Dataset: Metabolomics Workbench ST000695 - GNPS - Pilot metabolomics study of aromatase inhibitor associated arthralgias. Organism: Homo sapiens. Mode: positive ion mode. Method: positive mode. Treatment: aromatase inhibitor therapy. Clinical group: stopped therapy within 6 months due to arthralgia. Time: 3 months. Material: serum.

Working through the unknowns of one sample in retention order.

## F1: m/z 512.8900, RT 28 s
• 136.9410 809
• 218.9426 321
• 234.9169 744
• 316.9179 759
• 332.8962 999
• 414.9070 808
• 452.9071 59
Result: Reads as inorganic or metal-containing ion. (p = 0.80)

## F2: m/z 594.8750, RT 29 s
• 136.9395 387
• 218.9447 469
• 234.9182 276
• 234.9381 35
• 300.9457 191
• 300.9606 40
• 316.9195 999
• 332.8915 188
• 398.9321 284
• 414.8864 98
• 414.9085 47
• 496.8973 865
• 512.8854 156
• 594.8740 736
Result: Reads as inorganic or metal-containing ion. (p = 0.80)

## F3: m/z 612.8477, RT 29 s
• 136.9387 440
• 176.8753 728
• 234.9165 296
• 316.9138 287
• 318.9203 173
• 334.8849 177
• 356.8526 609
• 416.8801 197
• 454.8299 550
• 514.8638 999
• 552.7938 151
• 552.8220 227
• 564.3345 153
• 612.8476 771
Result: Reads as inorganic or metal-containing ion. This scan alone may not settle the call. (p = 0.78)

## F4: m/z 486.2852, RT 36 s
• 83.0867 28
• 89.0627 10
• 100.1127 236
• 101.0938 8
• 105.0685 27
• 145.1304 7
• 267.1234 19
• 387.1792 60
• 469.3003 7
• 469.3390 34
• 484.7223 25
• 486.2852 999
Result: Small ions: 100.1127 C6H14N+, 83.0867 C6H11+.

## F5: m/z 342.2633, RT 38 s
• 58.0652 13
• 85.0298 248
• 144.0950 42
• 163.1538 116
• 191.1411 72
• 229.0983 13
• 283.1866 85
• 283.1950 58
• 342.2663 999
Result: Ion formula probably C19H36NO4+. The call may need more than this one scan.

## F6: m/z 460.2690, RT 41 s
• 107.0862 23
• 119.0861 571 (C9H11+)
• 129.0556 18
• 133.0653 16
• 135.0806 171 (C9H11O+)
• 147.0668 15
• 281.1383 95 (C15H21O5+)
• 295.1174 21
• 415.2118 758 (C24H31O6+)
• 460.2695 999 (C26H38NO6+ (precursor))
Result: Ion formula probably C26H38NO6+. (p = 0.59)

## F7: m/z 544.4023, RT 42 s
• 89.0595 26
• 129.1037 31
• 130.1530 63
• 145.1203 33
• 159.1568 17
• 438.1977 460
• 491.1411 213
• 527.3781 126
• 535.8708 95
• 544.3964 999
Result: Losses from the precursor: NH3 to 527.3781. Small ions: 89.0595 C4H9O2+.

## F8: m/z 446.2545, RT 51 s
• 119.0853 309 (C9H11+)
• 133.0683 29
• 133.1019 166 (C10H13+)
• 135.0804 121 (C9H11O+)
• 149.0967 65 (C10H13O+)
• 281.1346 58
• 295.1578 57
• 411.1902 21
• 415.2099 100 (C24H31O6+)
• 429.2278 999 (C25H33O6+)
• 446.2549 209 (C25H36NO6+ (precursor))
Result: Ion formula probably C25H36NO6+. This ion alone may not settle the call. (p = 0.59)

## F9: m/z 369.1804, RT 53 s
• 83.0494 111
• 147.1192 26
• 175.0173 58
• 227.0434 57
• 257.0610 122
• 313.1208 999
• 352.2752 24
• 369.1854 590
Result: Ranked ion formulas (unconfirmed): C21H25N2O4+ (score 0.45, explains 59%).

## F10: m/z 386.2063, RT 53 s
• 83.0504 72 (C5H7O+)
• 175.0161 39
• 227.0479 28
• 257.0576 83 (C11H14O5P+)
• 313.1206 829 (C15H22O5P+)
• 369.1841 999 (C19H30O5P+)
• 386.2101 101 (C19H33NO5P+ (precursor))
Result: Ion formula probably C19H33NO5P+. (p = 0.57)

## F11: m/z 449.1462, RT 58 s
• 59.0616 25
• 163.0188 41
• 260.9893 235
• 337.0241 446 (C11H15O8P2+)
• 337.2382 59
• 393.0645 85
• 393.0884 805 (C15H23O8P2+)
• 449.1479 999 (C19H31O8P2+ (precursor))
Result: Ion formula probably C19H31O8P2+. This scan alone may not settle the call. (p = 0.69).
Structure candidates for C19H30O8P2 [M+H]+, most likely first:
- CC(C)(C)c1ccc(OP2(=O)OCC3(COP(=O)(O)OC3)CO2)c(C(C)(C)C)c1, p=0.32
- something else, p=0.68

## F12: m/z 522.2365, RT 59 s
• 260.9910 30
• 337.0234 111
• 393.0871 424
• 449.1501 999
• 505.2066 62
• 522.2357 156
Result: Ranked ion formulas (unconfirmed): C23H40NO10S+ (score 0.50, explains 100%).

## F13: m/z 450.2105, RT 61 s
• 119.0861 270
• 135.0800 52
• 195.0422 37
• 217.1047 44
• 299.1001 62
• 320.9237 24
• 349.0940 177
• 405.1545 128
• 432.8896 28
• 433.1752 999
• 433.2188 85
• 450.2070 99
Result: Losses from the precursor: C2H7N to 405.1545. Small ions: 119.0861 C9H11+.

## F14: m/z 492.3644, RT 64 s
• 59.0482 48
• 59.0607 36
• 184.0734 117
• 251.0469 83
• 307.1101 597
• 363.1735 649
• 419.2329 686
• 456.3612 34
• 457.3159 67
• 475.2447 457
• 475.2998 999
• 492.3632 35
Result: Ion formula probably C27H51NNaO5+. This ion alone may not settle the call. Some main peaks are unassigned, so the spectrum may be mixed.

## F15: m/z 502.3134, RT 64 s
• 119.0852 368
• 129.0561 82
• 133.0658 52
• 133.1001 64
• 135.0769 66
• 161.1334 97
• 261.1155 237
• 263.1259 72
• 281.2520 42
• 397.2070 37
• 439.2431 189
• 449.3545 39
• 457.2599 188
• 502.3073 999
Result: Small ions: 161.1334 C12H17+, 119.0852 C9H11+.

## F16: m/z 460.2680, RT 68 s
• 119.0858 392 (C9H11+)
• 133.0646 42 (C9H9O+)
• 135.0807 113 (C9H11O+)
• 159.1157 84 (C12H15+)
• 187.1114 96 (C13H15O+)
• 233.1157 34 (C14H17O3+)
• 249.1119 31 (C14H17O4+)
• 275.1642 43 (C17H23O3+)
• 281.1370 82 (C15H21O5+)
• 309.1667 47
• 383.1840 21
• 415.2109 593 (C24H31O6+)
• 425.2320 128 (C26H33O5+)
• 460.2697 999 (C26H38NO6+ (precursor))
Result: Ion formula probably C26H38NO6+. (p = 0.59)

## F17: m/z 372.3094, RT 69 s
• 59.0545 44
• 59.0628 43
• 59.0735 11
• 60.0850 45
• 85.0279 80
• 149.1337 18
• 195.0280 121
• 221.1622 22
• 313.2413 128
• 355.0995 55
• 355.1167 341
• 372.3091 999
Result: Ion formula probably C21H42NO4+.

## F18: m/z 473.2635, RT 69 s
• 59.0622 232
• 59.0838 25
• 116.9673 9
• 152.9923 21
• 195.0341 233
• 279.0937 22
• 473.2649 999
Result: Composition C22H43NaO7P+; not identified further. This ion alone may not settle the call.

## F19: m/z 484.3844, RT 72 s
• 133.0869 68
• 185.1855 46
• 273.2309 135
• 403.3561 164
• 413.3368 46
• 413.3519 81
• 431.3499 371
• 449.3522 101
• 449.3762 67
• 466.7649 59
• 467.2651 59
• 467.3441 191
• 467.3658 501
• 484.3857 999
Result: Ion formula probably C24H54NO8+.

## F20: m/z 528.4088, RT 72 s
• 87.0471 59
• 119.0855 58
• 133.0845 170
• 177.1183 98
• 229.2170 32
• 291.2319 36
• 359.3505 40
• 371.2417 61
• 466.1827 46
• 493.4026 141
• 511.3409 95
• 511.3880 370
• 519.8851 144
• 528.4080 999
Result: C26H58NO9+; most likely C26H54O9 as [M+NH4]+. No structure assigned.

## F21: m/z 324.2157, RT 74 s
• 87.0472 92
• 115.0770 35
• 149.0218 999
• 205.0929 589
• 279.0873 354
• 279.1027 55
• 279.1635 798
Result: Composition C18H30NO4+; not identified further. This scan alone may not settle the call. Some main peaks are unassigned, so the spectrum may be mixed.

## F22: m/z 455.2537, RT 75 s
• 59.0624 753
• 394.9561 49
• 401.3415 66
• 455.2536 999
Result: Ion formula probably C26H35N2O5+. This ion alone may not settle the call.

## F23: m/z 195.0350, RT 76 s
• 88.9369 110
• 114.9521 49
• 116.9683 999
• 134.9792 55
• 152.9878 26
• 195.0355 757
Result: Reads as inorganic or metal-containing ion. (p = 0.80)

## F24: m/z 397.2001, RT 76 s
• 101.0253 34
• 107.0866 94 (C8H11+)
• 111.0448 29 (C6H7O2+)
• 119.0861 149 (C9H11+)
• 133.0658 130 (C9H9O+)
• 135.0809 267 (C9H11O+)
• 145.1022 34 (C11H13+)
• 149.0982 46
• 157.1012 36 (C12H13+)
• 171.1161 52 (C13H15+)
• 199.1127 64 (C14H15O+)
• 207.1015 265 (C12H15O3+)
• 263.1299 207 (C15H19O4+)
• 397.1997 999 (C24H29O5+ (precursor))
Result: Ion formula probably C24H29O5+. (p = 0.58).
Structure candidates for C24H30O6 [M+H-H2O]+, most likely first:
- Dimethyldibenzylidene sorbitol, Cc1ccc(C2OC3COC(c4ccc(C)c(C)c4)OC3C(C(O)CO)O2)cc1C, p=0.10
- Cc1cc(C)cc(C2OC3COC(c4cc(C)cc(C)c4)OC3C(C(O)CO)O2)c1, p=0.03
- something else, p=0.87

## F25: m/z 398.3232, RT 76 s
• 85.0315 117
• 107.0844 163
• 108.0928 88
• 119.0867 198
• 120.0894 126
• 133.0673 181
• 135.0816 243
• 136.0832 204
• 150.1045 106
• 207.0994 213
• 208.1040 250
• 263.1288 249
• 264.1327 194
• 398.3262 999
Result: Ion formula probably C23H44NO4+.

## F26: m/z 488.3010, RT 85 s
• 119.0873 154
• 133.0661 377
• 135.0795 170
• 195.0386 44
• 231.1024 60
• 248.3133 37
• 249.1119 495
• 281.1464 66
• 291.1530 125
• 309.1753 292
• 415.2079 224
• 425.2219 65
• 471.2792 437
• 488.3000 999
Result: Ion formula probably C28H42NO6+. This scan alone may not settle the call.

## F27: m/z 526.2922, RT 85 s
• 91.0575 11
• 133.0850 10
• 175.1376 24
• 213.1736 10
• 227.2053 10
• 327.2059 34
• 354.2871 17
• 385.2681 110
• 385.2848 92 (C22H42O3P+)
• 423.2568 42 (C23H38NO4P+•)
• 467.2618 64
• 467.2940 16 (C26H44O5P+)
• 508.2809 165 (C27H43NO6P+)
• 526.2937 999 (C27H45NO7P+ (precursor))
Result: Likely the lipid LPE 22:6 (C27H44NO7P, [M+H]+). This scan alone may not settle the call. (p = 0.79)

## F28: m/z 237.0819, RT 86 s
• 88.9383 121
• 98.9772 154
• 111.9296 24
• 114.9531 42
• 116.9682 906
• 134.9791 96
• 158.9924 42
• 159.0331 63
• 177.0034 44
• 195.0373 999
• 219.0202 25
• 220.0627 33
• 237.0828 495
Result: Likely calcium adduct ion: CaC8H21O3S+. (p = 0.93)

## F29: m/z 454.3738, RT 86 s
• 89.0622 93
• 104.1062 17
• 133.0851 95 (C6H13O3+)
• 149.0205 122
• 159.1028 29 (C8H15O3+)
• 177.1148 106 (C11H15NO+•)
• 283.1765 706 (C12H27O7+)
• 437.2904 24
• 437.3456 324 (C23H49O7+)
• 454.3725 999 (C23H52NO7+ (precursor))
Result: Tentatively CCCCCCCCCCCOCCOCCOCCOCCOCCOCCO or a related isomer (C23H48O7, [M+NH4]+). Likely class: Organooxygen compounds. (p = 0.50).
Structure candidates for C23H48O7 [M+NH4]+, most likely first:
- CCCCCCCCCCCOCCOCCOCCOCCOCCOCCO, p=0.39
- CCCCCCCCCC(C)OCCOCCOCCOCCOCCOCCO (in silico), p=0.03
- something else, p=0.58
